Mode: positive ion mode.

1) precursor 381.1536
strong (>30%): 381.153 [C18H22N4NaO4+ precursor]
medium (5-30%): 363.144 [C18H20N4NaO3+] 298.079 [C13H13N3NaO4+] 280.069 [C13H11N3NaO3+] 279.085 [C13H12N4NaO2+]
weak (<5%): 364.127 [C18H19N3NaO4+] 324.085 299.085 297.093 281.052 [C13H10N2NaO4+] 266.072 256.087 [C17H10N3+] 238.075 207.065 182.056 [C7H8N3O3+] 175.038 [C10H7O3+] 169.037 [C8H6N2NaO+] 149.060 [C9H9O2+]
[M+Na]+ of C18H22N4O4; best candidate, uncertain: aurantiomide B, CC(C)CC1(O)N=C(O)C(CCC(N)=O)n2c1nc1ccccc1c2=O. Estimated probability 0.67. RT = 256 s.
Ranked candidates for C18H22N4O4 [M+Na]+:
  aurantiomide B, CC(C)CC1(O)N=C(O)C(CCC(N)=O)n2c1nc1ccccc1c2=O (0.67)
  none of these (0.33)

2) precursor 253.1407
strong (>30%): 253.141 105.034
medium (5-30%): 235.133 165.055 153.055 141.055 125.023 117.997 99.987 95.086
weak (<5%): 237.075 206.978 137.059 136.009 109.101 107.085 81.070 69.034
Best ion formula, uncertain: C12H22NaO4+. The call may need more than this one scan. RT = 265 s

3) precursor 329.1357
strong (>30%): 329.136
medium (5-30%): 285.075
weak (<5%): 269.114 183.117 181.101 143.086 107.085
C17H22NaO5+; most likely C17H22O5 as [M+Na]+. No structure assigned. RT = 272 s

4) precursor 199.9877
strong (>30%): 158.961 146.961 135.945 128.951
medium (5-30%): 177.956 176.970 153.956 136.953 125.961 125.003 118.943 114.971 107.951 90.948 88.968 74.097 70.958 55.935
Reads as inorganic or metal-containing ion. Estimated probability 0.80. RT = 278 s

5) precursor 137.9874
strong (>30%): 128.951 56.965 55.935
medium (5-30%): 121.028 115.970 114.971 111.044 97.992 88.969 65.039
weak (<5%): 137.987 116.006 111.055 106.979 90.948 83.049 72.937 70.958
Reads as inorganic or metal-containing ion. Estimated probability 0.80. RT = 274 s

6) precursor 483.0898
strong (>30%): 307.057 [C16H12NaO5+]
medium (5-30%): 483.089 [C22H20NaO11+ precursor] 308.060 285.075 [C16H13O5+]
weak (<5%): 292.034 199.021
[M+Na]+ of C22H20O11; a weak lead is Oroxyloside, COc1c(OC2OC(C(=O)O)C(O)C(O)C2O)cc2oc(-c3ccccc3)cc(=O)c2c1O or something close to it. Likely class: Flavonoids. Estimated probability 0.55. RT = 261 s.
Ranked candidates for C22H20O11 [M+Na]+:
  Oroxyloside, COc1c(OC2OC(C(=O)O)C(O)C(O)C2O)cc2oc(-c3ccccc3)cc(=O)c2c1O (0.55)
  Wogonoside, COc1c(OC2OC(C(=O)O)C(O)C(O)C2O)cc(O)c2c(=O)cc(-c3ccccc3)oc12 (0.30)
  COc1c(O)c(OC2OC(C(=O)O)C(O)C(O)C2O)cc2oc(-c3ccccc3)cc(=O)c12 (0.04)
  none of these (0.11)

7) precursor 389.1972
strong (>30%): 193.086 [C11H13O3+] 167.070 [C9H11O3+] 137.060 [C8H9O2+]
medium (5-30%): 217.122 [C14H17O2+] 207.102 [C12H15O3+] 194.089 185.096 [C13H13O+] 168.074 163.076 [C10H11O2+] 161.060 [C10H9O2+] 133.065 [C9H9O+] 131.049 [C9H7O+] 84.960
weak (<5%): 371.185 [C22H27O5+] 203.107 [C13H15O2+] 177.091 [C11H13O2+] 157.101 [C12H13+] 107.049 [C7H7O+]
C22H29O6+; most likely C22H28O6 as [M+H]+. No structure assigned. Estimated probability 0.73. RT = 255 s

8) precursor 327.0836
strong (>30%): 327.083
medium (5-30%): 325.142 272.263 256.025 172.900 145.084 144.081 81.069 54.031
By mass alone: 144.081 C10H10N+, 81.069 C6H9+. No confident formula. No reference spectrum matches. RT = 256 s

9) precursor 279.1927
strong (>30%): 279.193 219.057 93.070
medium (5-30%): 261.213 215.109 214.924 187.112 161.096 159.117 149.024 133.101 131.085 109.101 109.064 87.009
By mass alone: 109.101 C8H13+. No confident formula. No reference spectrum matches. RT = 275 s

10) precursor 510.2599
strong (>30%): 510.260 [C28H36N3O6+ precursor] 479.217 [C27H31N2O6+] 341.165 248.137 142.086 [C7H12NO2+] 100.076 [C5H10NO+]
medium (5-30%): 492.250 [C28H34N3O5+] 461.207 [C27H29N2O5+] 432.228 [C26H30N3O3+] 419.198 [C25H27N2O4+] 401.186 [C25H25N2O3+] 359.176 [C23H23N2O2+] 313.170 [C22H21N2+] 303.185 [C21H23N2+] 247.133 [C15H19O3+] 200.092 [C9H14NO4+] 194.118 [C11H16NO2+] 147.105 [C10H13N+•]
Best ion formula, uncertain: C28H36N3O6+. Estimated probability 0.52. RT = 264 s

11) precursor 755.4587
strong (>30%): 395.330 [C28H43O+] 377.320 [C28H41+] 275.149 [C13H23O6+] 255.211 [C19H27+] 253.195 [C19H25+] 239.128 [C13H19O4+] 159.117 [C12H15+] 157.101 [C12H13+] 131.086 [C10H11+] 113.096 [C7H13O+] 111.080 [C7H11O+] 97.101 [C7H13+] 95.085 [C7H11+] 85.029 [C4H5O2+] 83.086 [C6H11+]
medium (5-30%): 257.139 [C13H21O5+] 123.116 [C9H15+] 121.101 [C9H13+]
C40H67O13+; most likely C40H66O13 as [M+H]+. No structure assigned. Estimated probability 0.79. RT = 262 s

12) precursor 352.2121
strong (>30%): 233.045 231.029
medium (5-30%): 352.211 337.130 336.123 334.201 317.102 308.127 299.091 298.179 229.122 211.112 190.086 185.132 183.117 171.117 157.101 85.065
The ion is C19H30NO5+. This scan alone may not settle the call. Some main peaks are unassigned, so the spectrum may be mixed. RT = 272 s

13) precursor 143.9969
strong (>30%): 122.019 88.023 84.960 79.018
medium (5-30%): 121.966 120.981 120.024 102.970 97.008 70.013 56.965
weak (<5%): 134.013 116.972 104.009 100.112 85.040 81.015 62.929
Reads as inorganic or metal-containing ion. This scan alone may not settle the call. Estimated probability 0.78. RT = 259 s

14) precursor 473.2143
strong (>30%): 473.214 [C24H34NaO8+ precursor] 236.065 [C10H13NaO5+•] 175.037 [C8H8NaO3+]
medium (5-30%): 237.070 235.058 [C10H12NaO5+] 221.042 [C9H10NaO5+] 193.047 [C8H10NaO4+]
weak (<5%): 389.665 220.070 219.064 211.086 198.174 161.021 149.829 140.068 122.140 53.073
C24H34NaO8+; most likely C24H34O8 as [M+Na]+. No structure assigned. Estimated probability 0.70. RT = 269 s

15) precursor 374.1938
strong (>30%): 374.194 [C19H29NNaO5+ precursor]
medium (5-30%): 181.049 [C9H9O4+] 133.055 132.052 131.049 [C9H7O+]
weak (<5%): 333.060 184.058 183.055 182.053 169.039 168.038 167.033 153.055 [C8H9O3+] 150.027 149.024 [C8H5O3+] 134.057 104.058 103.054 [C8H7+]
C19H29NNaO5+; most likely C19H29NO5 as [M+Na]+. No structure assigned. This ion alone may not settle the call. Estimated probability 0.75. RT = 277 s

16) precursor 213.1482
strong (>30%): 213.146 [C12H21O3+ precursor] 195.138 [C12H19O2+] 177.127 [C12H17O+] 172.977 167.971 151.112 [C10H15O+] 149.961 149.133 [C11H17+] 121.101 [C9H13+] 107.085 [C8H11+] 95.085 [C7H11+] 93.070 [C7H9+] 90.948 81.070 [C6H9+] 69.070 [C5H9+]
medium (5-30%): 135.117 [C10H15+] 79.054 [C6H7+] 67.055 [C5H7+]
C12H21O3+; most likely C12H20O3 as [M+H]+. No structure assigned. Estimated probability 0.84. RT = 269 s

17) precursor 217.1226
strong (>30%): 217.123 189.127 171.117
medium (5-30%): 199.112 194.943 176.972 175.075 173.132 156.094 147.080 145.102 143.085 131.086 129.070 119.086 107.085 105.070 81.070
Mass differences fit H2O to 199.112, CO to 189.127, C3H6 to 175.075, CH2O2 to 171.117. By mass alone: 173.132 C13H17+, 171.117 C13H15+, 145.102 C11H13+, 143.085 C11H11+, 131.086 C10H11+, 129.070 C10H9+, 119.086 C9H11+, 107.085 C8H11+, 105.070 C8H9+, 81.070 C6H9+. No confident formula. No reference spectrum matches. RT = 264 s

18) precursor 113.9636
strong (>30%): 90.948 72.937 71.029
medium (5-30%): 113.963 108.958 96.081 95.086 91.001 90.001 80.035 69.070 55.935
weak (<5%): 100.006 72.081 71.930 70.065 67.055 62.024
Reads as iron adduct ion (FeC2H4NO+). Estimated probability 0.97. RT = 259 s

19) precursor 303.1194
strong (>30%): 303.120 [C15H20NaO5+ precursor]
medium (5-30%): 241.120 [C14H18NaO2+]
weak (<5%): 285.109 [C15H18NaO4+] 242.122
C15H20NaO5+; most likely C15H20O5 as [M+Na]+. No structure assigned. This ion alone may not settle the call. Estimated probability 0.90. RT = 263 s

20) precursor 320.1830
strong (>30%): 320.183 [C16H27NNaO4+ precursor]
medium (5-30%): 222.110 [C10H17NNaO3+] 166.084 [C7H13NNaO2+]
weak (<5%): 295.059 223.114 167.088
C16H27NNaO4+; most likely C16H27NO4 as [M+Na]+. No structure assigned. Estimated probability 0.75. RT = 254 s

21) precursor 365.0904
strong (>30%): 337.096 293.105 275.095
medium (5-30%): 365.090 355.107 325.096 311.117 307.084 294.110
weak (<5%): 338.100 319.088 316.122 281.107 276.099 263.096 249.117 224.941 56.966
Reads as metal adduct ion. Estimated probability 0.72. RT = 265 s

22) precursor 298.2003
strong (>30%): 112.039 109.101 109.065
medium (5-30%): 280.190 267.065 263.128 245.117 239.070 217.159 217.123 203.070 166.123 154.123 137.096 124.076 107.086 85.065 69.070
Mass differences fit H2O to 280.190. Tentative formulas, best first: C16H28NO4+, score 0.89. If right, neutral C16H27NO4, [M+H]+. Assuming C16H28NO4+: fragment formulas: 280.190 C16H26NO3+, 217.159 C15H21O+, 217.123 C14H17O2+, 166.123 C10H16NO+, 154.123 C9H16NO+, 137.096 C9H13O+, 124.076 C7H10NO+, 112.039 C5H6NO2+, 109.101 C8H13+, 109.065 C7H9O+, 107.086 C8H11+, 85.065 C5H9O+, 69.070 C5H9+. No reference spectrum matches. RT = 258 s

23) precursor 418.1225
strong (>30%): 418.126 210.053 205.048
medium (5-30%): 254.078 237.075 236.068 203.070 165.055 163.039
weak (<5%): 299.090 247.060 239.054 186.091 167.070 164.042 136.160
Tentative formulas, best first: C14H25KN3O9+, score 0.08. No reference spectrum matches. RT = 259 s

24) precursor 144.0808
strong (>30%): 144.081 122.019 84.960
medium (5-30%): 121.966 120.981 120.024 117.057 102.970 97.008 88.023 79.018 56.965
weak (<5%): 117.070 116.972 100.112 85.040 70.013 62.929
Best ion formula, uncertain: C10H10N+. The call may need more than this one scan. Some main peaks are unassigned, so the spectrum may be mixed. RT = 254 s

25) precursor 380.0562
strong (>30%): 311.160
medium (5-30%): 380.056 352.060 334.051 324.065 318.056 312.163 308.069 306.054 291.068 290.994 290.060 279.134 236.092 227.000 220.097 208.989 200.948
Mass differences fit CO to 352.060, CH2O2 to 334.051. No confident formula. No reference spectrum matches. RT = 265 s

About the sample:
MS platform: Q-Exactive plus
Dose: concentration level 1
Method: MS1 resolution 17K, TOP8
Material: NIH standard mixture
Run type: standard
Dataset: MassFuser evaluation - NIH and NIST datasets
